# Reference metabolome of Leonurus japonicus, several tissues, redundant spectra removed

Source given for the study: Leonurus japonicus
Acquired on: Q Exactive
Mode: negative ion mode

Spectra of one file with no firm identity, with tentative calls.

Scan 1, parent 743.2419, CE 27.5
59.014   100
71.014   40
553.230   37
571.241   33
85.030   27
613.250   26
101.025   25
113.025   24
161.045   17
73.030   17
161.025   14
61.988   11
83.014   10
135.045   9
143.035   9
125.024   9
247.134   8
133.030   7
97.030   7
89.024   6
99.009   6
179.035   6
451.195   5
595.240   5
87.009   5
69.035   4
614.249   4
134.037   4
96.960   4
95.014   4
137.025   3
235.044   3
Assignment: Best ion formula, uncertain: C33H43O19-. Confidence 0.67.
Fragment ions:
59.014 C2H3O2-
69.035 C4H5O-
71.014 C3H3O2-
73.030 C3H5O2-
83.014 C4H3O2-
85.030 C4H5O2-
87.009 C3H3O3-
89.024 C3H5O3-
97.030 C5H5O2-
99.009 C4H3O3-
101.025 C4H5O3-
113.025 C5H5O3-
125.024 C6H5O3-
133.030 C8H5O2-
135.045 C8H7O2-
143.035 C6H7O4-
161.025 C9H5O3-
161.045 C6H9O5-
179.035 C9H7O4-
247.134 C15H19O3-
553.230 C27H37O12-
571.241 C27H39O13-
595.240 C29H39O13-
613.250 C29H41O14-

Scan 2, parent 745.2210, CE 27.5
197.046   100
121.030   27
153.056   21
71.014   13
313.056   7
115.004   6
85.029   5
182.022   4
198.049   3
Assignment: Likely formula C32H42O20 ([M-H]-, ion C32H41O20-). Class: Tannins. Confidence 0.80.
Fragment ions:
71.014 C3H3O2-
85.029 C4H5O2-
115.004 C4H3O4-
121.030 C7H5O2-
153.056 C8H9O3-
197.046 C9H9O5-
313.056 C13H13O9-

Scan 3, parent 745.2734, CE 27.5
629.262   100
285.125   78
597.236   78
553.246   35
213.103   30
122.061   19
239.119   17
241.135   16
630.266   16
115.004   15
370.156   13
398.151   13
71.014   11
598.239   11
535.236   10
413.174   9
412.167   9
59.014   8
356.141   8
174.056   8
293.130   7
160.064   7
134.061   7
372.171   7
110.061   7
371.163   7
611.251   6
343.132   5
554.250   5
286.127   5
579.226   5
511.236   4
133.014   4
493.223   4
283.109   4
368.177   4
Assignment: Formula candidates: C39H45N4O7S2-, score 0.08. By mass alone: 122.061 C7H8NO-, 115.004 C4H3O4-, 110.061 C6H8NO-, 71.014 C3H3O2-, 59.014 C2H3O2-.

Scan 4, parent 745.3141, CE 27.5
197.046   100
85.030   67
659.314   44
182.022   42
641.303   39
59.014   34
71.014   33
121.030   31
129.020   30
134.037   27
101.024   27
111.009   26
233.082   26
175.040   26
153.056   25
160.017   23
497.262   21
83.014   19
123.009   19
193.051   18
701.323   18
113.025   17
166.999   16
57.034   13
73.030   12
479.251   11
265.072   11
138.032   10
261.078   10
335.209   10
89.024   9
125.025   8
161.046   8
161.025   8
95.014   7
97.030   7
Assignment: Formula candidates: C42H50O10P-, score 0.25. Losses from the precursor: C3H2O3 to 659.314. By mass alone: 161.046 C6H9O5-, 153.056 C8H9O3-, 129.020 C5H5O4-, 125.025 C6H5O3-, 113.025 C5H5O3-, 111.009 C5H3O3-, 101.024 C4H5O3-, 97.030 C5H5O2-, 95.014 C5H3O2-, 89.024 C3H5O3-, 85.030 C4H5O2-, 83.014 C4H3O2-, 73.030 C3H5O2-, 71.014 C3H3O2-, 59.014 C2H3O2-, 57.034 C3H5O-.

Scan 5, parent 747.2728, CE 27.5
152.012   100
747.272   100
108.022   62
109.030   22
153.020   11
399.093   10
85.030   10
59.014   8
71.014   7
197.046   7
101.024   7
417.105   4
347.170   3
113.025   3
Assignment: Formula candidates: C33H47O19-, score 0.90. Top candidate: [M-H]- of C33H48O19. If C33H47O19-: peaks explained: 417.105 C17H21O12-, 399.093 C17H19O11-, 197.046 C9H9O5-, 153.020 C7H5O4-, 109.030 C6H5O2-, 101.024 C4H5O3-, 85.030 C4H5O2-, 71.014 C3H3O2-, 59.014 C2H3O2-.

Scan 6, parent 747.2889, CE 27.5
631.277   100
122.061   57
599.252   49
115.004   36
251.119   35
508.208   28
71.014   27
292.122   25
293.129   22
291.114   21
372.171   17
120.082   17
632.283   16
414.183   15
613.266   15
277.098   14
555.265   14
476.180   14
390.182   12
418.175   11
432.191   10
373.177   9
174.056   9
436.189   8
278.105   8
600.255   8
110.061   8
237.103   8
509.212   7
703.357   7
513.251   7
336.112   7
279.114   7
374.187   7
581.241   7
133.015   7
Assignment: Formula candidates: C38H43N4O12-, score 0.10. By mass alone: 122.061 C7H8NO-, 120.082 C8H10N-, 115.004 C4H3O4-, 110.061 C6H8NO-, 71.014 C3H3O2-.

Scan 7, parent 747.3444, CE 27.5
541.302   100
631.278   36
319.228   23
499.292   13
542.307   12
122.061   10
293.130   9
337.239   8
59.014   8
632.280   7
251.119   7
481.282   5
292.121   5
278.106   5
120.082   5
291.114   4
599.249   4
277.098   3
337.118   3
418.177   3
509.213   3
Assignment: By mass alone: 122.061 C7H8NO-, 59.014 C2H3O2-.

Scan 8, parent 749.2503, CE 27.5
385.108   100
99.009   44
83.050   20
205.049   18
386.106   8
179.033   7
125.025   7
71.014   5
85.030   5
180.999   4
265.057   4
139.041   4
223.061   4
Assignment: Best ion formula, uncertain: C32H45O20-. Confidence 0.58.
Fragment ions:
71.014 C3H3O2-
83.050 C5H7O-
85.030 C4H5O2-
99.009 C4H3O3-
125.025 C6H5O3-
139.041 C7H7O3-
180.999 C4H5O8-
265.057 C9H13O9-
385.108 C24H17O5-

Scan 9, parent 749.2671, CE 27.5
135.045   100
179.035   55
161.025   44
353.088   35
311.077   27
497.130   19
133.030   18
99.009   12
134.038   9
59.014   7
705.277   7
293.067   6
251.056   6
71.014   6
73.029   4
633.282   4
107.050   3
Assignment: Likely formula C36H46O17 ([M-H]-, ion C36H45O17-). Confidence 0.81.
Fragment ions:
59.014 C2H3O2-
71.014 C3H3O2-
73.029 C3H5O2-
99.009 C4H3O3-
133.030 C8H5O2-
135.045 C8H7O2-
161.025 C9H5O3-
179.035 C9H7O4-
251.056 C12H11O6-
293.067 C14H13O7-
311.077 C14H15O8-
353.088 C16H17O9-
497.130 C22H25O13-
705.277 C35H45O15- (loss of CO2)

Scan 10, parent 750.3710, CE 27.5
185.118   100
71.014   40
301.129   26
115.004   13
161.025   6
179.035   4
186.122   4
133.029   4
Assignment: Formula candidates: C38H56NO14-, score 0.69. Top candidate: [M-H]- of C38H57NO14. If C38H56NO14-: main product ions: 301.129 C14H21O7-, 185.118 C10H17O3-, 161.025 C9H5O3-, 115.004 C4H3O4-, 71.014 C3H3O2-.

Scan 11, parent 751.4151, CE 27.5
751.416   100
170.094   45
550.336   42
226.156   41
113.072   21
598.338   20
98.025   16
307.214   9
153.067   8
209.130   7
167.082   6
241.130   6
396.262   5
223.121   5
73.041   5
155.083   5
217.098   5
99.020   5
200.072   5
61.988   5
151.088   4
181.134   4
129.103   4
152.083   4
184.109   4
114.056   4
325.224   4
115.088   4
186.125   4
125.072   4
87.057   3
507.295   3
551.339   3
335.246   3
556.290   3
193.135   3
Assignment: Best ion formula, uncertain: C38H55N8O8-. Class: Carboxylic acids and derivatives. Confidence 0.76.
Fragment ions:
73.041 C2H5N2O-
87.057 C3H7N2O-
98.025 C4H4NO2-
99.020 C3H3N2O2-
113.072 C5H9N2O-
114.056 C5H8NO2-
115.088 C5H11N2O-
125.072 C6H9N2O-
129.103 C6H13N2O-
151.088 C8H11N2O-
152.083 C7H10N3O-
153.067 C7H9N2O2-
155.083 C7H11N2O2-
167.082 C8H11N2O2-
170.094 C7H12N3O2-
184.109 C8H14N3O2-
186.125 C8H16N3O2-
193.135 C11H17N2O-
200.072 C12H10NO2-
209.130 C11H17N2O2-
217.098 C12H13N2O2-
223.121 C10H15N4O2-
226.156 C11H20N3O2-
335.246 C18H31N4O2-
507.295 C24H39N6O6-
550.336 C26H44N7O6-
556.290 C27H38N7O6-
751.416 precursor

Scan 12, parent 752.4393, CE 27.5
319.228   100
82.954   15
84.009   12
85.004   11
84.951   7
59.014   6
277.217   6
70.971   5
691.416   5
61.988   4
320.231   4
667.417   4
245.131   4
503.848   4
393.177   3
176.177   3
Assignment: By mass alone: 84.009 C3H2NO2-, 59.014 C2H3O2-.

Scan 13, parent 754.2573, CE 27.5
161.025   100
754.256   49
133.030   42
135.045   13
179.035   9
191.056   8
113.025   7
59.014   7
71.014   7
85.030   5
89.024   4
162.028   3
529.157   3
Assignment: Formula candidates: C34H44NO18-, score 0.89. Top candidate: [M-H]- of C34H45NO18. If C34H44NO18-: fragment formulas: 191.056 C7H11O6-, 179.035 C9H7O4-, 161.025 C9H5O3-, 135.045 C8H7O2-, 133.030 C8H5O2-, 113.025 C5H5O3-, 85.030 C4H5O2-, 71.014 C3H3O2-, 59.014 C2H3O2-.

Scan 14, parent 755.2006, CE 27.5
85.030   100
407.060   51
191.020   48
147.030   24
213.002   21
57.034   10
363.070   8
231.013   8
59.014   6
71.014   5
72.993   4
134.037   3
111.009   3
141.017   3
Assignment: By mass alone: 147.030 C5H7O5-, 85.030 C4H5O2-, 59.014 C2H3O2-, 57.034 C3H5O-.

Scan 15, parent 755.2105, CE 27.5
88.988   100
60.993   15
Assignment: Formula candidates: C39H35N2O14-, score 0.11.
